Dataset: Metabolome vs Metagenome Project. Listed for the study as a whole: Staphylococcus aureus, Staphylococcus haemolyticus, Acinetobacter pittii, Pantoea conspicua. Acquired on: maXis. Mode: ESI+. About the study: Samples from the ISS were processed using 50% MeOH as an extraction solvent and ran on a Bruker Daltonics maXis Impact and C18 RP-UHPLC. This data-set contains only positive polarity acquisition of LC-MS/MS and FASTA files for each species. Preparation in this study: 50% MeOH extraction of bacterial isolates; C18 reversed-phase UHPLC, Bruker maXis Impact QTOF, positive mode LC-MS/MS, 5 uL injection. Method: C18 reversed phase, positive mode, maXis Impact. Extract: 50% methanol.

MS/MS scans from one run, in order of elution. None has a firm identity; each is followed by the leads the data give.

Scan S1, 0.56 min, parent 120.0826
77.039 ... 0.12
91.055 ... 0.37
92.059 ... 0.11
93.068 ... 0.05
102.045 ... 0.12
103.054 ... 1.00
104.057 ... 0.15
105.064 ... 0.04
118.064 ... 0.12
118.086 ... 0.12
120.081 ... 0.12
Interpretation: By mass alone: 103.054 C8H7+, 91.055 C7H7+, 77.039 C6H5+. Often a marker: 91.055 (benzyl or tropylium); isomers are possible. Formula: undetermined. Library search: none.

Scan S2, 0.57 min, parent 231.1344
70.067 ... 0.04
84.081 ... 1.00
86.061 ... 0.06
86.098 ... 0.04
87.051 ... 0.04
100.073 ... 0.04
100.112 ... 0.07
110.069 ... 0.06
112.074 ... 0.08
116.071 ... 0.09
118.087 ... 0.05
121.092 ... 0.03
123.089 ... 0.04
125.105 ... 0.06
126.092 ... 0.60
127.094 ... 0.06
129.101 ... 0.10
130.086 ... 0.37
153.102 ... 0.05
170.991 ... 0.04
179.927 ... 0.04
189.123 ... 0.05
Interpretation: [M+H]+ of C10H18N2O4, probably N,N'-Diacetyl-lysine, CC(=O)NCCCCC(NC(C)=O)C(=O)O.
Structure candidates for C10H18N2O4 [M+H]+, most likely first: N,N'-Diacetyl-lysine, CC(=O)NCCCCC(NC(C)=O)C(=O)O 0.71 | not listed 0.29
Peak formulas, by exact mass: m/z 189.123 C8H17N2O3+ (C2H2O lost) | m/z 153.102 C8H13N2O+ (C2H6O3 lost) | m/z 130.086 C6H12NO2+ | m/z 126.092 C7H12NO+ | m/z 118.087 C5H12NO2+ | m/z 116.071 C5H10NO2+ | m/z 100.112 C6H14N+ | m/z 86.061 C4H8NO+ from *CCNC(C)=O | m/z 84.081 C5H10N+

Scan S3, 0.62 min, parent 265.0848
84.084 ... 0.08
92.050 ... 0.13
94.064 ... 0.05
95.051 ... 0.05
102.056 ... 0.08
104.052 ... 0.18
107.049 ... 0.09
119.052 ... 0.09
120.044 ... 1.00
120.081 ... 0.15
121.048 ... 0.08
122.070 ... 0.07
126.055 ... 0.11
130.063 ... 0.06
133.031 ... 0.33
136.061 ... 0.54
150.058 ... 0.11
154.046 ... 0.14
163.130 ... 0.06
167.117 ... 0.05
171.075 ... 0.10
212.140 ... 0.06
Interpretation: By mass alone: 122.070 C6H8N3+, 120.081 C8H10N+, 102.056 C4H8NO2+, 92.050 C6H6N+. Candidate ion formulas, none certain: C9H17N2O5S+ (score 0.35, explains 74%). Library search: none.

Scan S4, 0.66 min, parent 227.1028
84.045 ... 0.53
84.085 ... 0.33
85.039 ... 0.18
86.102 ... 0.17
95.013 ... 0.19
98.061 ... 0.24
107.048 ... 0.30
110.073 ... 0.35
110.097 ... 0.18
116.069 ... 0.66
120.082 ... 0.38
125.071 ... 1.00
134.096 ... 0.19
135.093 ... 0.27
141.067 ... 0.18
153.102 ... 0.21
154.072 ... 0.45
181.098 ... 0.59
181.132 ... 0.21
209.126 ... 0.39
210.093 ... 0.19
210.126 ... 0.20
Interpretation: Ion C10H15N2O4+, likely [M+H]+ of C10H14N2O4; structure open.

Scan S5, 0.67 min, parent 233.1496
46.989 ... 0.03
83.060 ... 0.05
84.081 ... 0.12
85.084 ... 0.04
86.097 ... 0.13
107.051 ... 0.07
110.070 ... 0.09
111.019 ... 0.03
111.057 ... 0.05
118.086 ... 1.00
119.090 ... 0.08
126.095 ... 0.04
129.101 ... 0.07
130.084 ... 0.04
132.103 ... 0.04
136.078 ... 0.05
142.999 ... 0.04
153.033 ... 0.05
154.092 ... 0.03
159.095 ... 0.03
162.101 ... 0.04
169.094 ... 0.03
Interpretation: Ion C10H21N2O4+, likely [M+H]+ of C10H20N2O4; structure open.
Peak formulas, by exact mass: m/z 118.086 C5H12NO2+ | m/z 86.097 C5H12N+ | m/z 84.081 C5H10N+ | m/z 83.060 C4H7N2+

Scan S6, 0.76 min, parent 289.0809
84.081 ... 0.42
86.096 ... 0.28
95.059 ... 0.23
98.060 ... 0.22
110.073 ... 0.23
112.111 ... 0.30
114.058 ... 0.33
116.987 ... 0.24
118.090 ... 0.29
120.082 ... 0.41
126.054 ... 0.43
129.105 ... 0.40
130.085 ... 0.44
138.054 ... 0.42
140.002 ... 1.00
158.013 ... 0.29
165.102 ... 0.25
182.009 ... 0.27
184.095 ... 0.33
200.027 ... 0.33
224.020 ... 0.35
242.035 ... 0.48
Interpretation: By mass alone: 98.060 C5H8NO+, 86.096 C5H12N+, 84.081 C5H10N+. Often a marker: 86.096 (leucine or isoleucine immonium), 84.081 (lysine or pipecolate immonium); isomers are possible. Formula: undetermined. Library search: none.

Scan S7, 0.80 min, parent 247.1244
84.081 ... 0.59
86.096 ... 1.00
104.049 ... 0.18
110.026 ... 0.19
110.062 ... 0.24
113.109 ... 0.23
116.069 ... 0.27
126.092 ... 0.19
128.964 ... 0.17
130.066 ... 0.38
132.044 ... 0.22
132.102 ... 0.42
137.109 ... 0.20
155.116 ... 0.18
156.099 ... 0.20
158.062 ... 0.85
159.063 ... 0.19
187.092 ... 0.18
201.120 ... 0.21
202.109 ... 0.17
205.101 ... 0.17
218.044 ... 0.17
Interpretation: Precursor loses CH2O2 to 201.120. By mass alone: 132.102 C6H14NO2+, 104.049 C7H6N+, 84.081 C5H10N+. Often a marker: 84.081 (lysine or pipecolate immonium); isomers are possible. Formula: undetermined. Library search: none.

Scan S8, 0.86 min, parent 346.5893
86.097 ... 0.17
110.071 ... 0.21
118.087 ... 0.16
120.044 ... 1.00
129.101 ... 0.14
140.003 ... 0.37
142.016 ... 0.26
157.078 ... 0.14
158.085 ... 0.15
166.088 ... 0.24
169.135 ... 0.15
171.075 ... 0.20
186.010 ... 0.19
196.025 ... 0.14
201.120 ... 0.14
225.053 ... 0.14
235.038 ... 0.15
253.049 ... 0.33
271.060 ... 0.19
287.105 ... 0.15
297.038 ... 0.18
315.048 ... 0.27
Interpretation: By mass alone: 118.087 C5H12NO2+, 86.097 C5H12N+. Often a marker: 86.097 (leucine or isoleucine immonium); isomers are possible. Formula: undetermined. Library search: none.

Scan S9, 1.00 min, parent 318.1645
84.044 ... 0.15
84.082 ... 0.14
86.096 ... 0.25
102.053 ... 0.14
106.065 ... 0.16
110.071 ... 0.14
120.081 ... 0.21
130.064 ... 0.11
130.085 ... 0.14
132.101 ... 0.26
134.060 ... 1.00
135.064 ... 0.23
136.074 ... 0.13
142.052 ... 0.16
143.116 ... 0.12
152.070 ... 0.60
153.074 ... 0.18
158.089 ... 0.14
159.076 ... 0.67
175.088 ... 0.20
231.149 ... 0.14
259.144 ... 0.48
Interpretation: Ion formula probably C13H24N3O6+. This scan alone may not settle the call.
Structure candidates for C13H23N3O6 [M+H]+, most likely first: Asp-Ala-Ile, CCC(C)C(NC(=O)C(C)NC(=O)C(N)CC(=O)O)C(=O)O 0.13 | Gly-Glu-Ile, CCC(C)C(NC(=O)C(CCC(=O)O)NC(=O)CN)C(=O)O 0.11 | Gly-Glu-Leu, CC(C)CC(NC(=O)C(CCC(=O)O)NC(=O)CN)C(=O)O 0.04 | Ala-Asp-Ile, CCC(C)C(NC(=O)C(CC(=O)O)NC(=O)C(C)N)C(=O)O 0.03 | not listed 0.69
Peak formulas, by exact mass: m/z 159.076 C6H11N2O3+ | m/z 152.070 C8H10NO2+ | m/z 142.052 C9H6N2+• | m/z 134.060 C8H8NO+ | m/z 132.101 C6H14NO2+ | m/z 130.085 C6H12NO2+ | m/z 130.064 C9H8N+ | m/z 120.081 C8H10N+ | m/z 110.071 C5H8N3+ | m/z 106.065 C7H8N+ | m/z 86.096 C5H12N+ | m/z 84.044 C4H6NO+

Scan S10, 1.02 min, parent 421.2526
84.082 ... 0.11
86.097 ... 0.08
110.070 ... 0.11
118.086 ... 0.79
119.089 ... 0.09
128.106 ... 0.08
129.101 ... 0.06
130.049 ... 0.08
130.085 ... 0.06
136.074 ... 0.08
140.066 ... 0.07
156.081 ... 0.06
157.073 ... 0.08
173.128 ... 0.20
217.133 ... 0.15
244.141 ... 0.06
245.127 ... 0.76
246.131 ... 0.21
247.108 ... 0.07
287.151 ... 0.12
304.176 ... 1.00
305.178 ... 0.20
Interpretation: By mass alone: 156.081 C11H10N+, 118.086 C5H12NO2+, 86.097 C5H12N+. Formula: undetermined. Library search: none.

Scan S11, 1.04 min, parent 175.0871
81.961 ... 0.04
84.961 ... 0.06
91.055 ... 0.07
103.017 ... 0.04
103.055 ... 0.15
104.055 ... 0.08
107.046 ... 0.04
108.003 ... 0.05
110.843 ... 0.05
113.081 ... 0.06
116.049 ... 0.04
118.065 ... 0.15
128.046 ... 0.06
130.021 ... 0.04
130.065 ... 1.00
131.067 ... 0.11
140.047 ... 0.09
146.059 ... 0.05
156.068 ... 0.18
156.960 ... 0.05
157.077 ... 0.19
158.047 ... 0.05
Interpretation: Ion formula probably C10H11N2O+. The call may need more than this one scan.
Structure candidates for C10H10N2O [M+H]+, most likely first: 2-amino-1-(1H-indol-3-yl)ethanone, NCC(=O)c1c[nH]c2ccccc12 0.11 | not listed 0.89
Peak formulas, by exact mass: m/z 157.077 C10H9N2+ (H2O lost) | m/z 156.068 C10H8N2+• | m/z 146.059 C9H8NO+ (CH3N lost) | m/z 130.065 C9H8N+ (CH3NO lost) | m/z 118.065 C8H8N+ (C2H3NO lost) | m/z 116.049 C8H6N+ (C2H5NO lost) | m/z 103.055 C8H7+ (C2H4N2O lost)

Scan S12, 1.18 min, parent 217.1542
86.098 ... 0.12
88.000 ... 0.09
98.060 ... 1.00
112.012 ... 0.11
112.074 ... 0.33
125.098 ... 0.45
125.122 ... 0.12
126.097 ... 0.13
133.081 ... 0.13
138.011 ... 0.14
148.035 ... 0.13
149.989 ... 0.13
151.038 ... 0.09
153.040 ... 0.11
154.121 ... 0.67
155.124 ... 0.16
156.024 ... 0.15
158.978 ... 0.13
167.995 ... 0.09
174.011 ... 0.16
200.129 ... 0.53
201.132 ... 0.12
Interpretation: Ion formula probably C10H21N2O3+. Much of the strong signal is not assigned to this ion.

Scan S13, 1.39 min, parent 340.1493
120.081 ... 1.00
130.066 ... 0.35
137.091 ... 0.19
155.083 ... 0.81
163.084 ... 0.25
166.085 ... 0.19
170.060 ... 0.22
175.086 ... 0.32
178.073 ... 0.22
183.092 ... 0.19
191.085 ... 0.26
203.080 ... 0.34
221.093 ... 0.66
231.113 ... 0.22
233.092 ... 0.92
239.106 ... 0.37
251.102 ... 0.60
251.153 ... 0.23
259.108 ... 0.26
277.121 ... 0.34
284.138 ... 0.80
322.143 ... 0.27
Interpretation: By mass alone: 130.066 C9H8N+, 120.081 C8H10N+. Often a marker: 130.066 (indole methylene), 120.081 (phenylalanine immonium); isomers are possible. Formula: undetermined. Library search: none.

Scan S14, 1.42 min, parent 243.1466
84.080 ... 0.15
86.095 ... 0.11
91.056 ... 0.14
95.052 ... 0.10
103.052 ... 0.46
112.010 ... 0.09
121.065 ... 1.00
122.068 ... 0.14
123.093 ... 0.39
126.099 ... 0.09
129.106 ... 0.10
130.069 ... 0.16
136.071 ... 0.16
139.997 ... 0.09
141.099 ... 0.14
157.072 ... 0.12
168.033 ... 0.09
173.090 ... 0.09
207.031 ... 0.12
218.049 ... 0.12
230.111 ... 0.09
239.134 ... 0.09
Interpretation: By mass alone: 121.065 C8H9O+, 84.080 C5H10N+. Formula: undetermined. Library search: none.

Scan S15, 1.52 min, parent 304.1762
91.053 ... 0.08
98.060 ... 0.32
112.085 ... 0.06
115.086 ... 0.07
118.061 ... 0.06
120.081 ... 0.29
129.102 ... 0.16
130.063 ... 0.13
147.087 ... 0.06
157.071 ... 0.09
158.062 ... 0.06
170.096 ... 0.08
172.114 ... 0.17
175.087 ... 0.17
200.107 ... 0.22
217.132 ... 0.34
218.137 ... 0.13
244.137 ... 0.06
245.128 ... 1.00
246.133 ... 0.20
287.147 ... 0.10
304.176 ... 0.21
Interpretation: [M+H]+ of C15H21N5O2; probably N=C(N)NCCCC1NC(=O)C(Cc2ccccc2)NC1=O or a near isomer. Class: Carboxylic acids and derivatives.
Structure candidates for C15H21N5O2 [M+H]+, most likely first: N=C(N)NCCCC1NC(=O)C(Cc2ccccc2)NC1=O 0.76 | not listed 0.24
Peak formulas, by exact mass: m/z 304.176 C15H22N5O2+ precursor | m/z 245.128 C14H17N2O2+ (CH5N3 lost) | m/z 200.107 C13H14NO+ | m/z 175.087 C10H11N2O+ | m/z 170.096 C12H12N+ | m/z 147.087 C4H11N4O2+ | m/z 129.102 C6H13N2O+ | m/z 120.081 C8H10N+ | m/z 118.061 C3H8N3O2+ | m/z 115.086 C5H11N2O+ | m/z 98.060 C5H8NO+ | m/z 91.053 C7H7+

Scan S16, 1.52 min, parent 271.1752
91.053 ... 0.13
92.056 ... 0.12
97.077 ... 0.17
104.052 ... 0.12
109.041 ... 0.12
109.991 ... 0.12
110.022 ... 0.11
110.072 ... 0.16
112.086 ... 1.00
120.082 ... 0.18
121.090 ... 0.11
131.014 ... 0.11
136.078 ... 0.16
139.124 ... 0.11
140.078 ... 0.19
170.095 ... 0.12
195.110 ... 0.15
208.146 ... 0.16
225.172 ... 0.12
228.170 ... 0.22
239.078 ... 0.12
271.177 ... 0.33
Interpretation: Precursor loses HNCO to 228.170. Formula: undetermined. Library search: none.

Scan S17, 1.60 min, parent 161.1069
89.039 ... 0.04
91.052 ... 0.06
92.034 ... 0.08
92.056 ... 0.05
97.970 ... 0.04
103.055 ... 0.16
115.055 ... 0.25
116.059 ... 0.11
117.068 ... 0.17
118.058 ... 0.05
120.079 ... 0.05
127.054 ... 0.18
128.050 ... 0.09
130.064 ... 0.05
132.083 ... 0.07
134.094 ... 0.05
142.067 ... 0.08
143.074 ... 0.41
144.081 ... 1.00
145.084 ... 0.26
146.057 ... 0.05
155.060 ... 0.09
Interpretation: [M+H]+ of C10H12N2, probably Tryptamine, NCCc1c[nH]c2ccccc12. Class: Indoles and derivatives.
Structure candidates for C10H12N2 [M+H]+, most likely first: Tryptamine, NCCc1c[nH]c2ccccc12 0.80 | not listed 0.20
Peak formulas, by exact mass: m/z 144.081 C10H10N+ (NH3 lost) | m/z 143.074 C10H9N+• | m/z 115.055 C9H7+ (CH6N2 lost) | m/z 103.055 C8H7+ (C2H6N2 lost) | m/z 89.039 C7H5+ (C3H8N2 lost)

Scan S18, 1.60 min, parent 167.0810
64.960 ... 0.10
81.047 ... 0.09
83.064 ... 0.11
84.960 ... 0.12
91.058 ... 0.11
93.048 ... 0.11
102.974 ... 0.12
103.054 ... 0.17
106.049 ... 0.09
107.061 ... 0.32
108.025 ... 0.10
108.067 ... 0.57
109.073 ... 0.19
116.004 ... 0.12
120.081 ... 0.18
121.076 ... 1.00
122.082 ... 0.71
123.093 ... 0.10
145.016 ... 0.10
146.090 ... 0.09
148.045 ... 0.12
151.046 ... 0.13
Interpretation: Ion C8H11N2O2+, likely [M+H]+ of C8H10N2O2; structure open.

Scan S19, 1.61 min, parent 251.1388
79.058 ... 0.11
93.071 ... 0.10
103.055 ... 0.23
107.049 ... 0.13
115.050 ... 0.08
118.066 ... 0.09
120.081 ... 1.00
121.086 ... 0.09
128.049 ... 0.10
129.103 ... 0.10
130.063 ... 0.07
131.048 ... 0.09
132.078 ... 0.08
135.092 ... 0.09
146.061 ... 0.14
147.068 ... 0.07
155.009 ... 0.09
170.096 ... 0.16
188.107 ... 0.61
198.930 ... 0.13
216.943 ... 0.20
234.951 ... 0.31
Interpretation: Ion C13H19N2O3+, likely [M+H]+ of C13H18N2O3; structure open.
Structure candidates for C13H18N2O3 [M+H]+, most likely first: COC(=O)C(Cc1ccccc1)NC(=O)C(C)N 0.15 | not listed 0.85
Peak formulas, by exact mass: m/z 188.107 C12H14NO+ (CH5NO2 lost) | m/z 170.096 C12H12N+ (CH7NO3 lost) | m/z 146.061 C9H8NO+ | m/z 135.092 C8H11N2+ | m/z 131.048 C9H7O+ | m/z 129.103 C6H13N2O+ | m/z 128.049 C9H6N+ | m/z 120.081 C8H10N+ | m/z 118.066 C8H8N+ | m/z 115.050 C4H7N2O2+ | m/z 107.049 C7H7O+ | m/z 103.055 C8H7+

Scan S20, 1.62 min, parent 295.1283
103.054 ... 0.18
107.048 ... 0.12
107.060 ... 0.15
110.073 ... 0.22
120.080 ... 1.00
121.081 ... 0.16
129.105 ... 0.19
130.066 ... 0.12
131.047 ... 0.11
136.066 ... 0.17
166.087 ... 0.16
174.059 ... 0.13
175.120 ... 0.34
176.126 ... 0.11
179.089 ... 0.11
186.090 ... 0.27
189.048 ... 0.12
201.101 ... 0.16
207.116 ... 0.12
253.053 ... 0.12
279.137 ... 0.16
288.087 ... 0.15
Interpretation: Ion C14H19N2O5+, likely [M+H]+ of C14H18N2O5; structure open.

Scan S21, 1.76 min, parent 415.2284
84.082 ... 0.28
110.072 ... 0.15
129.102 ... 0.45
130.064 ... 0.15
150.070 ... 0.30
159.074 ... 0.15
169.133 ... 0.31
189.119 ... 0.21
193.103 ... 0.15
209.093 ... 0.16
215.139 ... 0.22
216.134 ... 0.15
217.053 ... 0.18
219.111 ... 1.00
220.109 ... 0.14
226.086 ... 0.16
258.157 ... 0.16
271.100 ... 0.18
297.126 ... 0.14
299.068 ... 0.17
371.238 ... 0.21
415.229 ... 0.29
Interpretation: Precursor loses CO2 to 371.238. Formula: undetermined. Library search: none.

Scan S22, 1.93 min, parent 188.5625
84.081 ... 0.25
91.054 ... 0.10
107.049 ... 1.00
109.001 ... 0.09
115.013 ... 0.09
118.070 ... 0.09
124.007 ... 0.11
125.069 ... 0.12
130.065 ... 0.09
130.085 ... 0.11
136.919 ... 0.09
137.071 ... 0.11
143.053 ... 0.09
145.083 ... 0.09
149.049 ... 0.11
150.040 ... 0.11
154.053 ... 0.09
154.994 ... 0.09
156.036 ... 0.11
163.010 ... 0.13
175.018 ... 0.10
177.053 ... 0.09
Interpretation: Formula: undetermined. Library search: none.
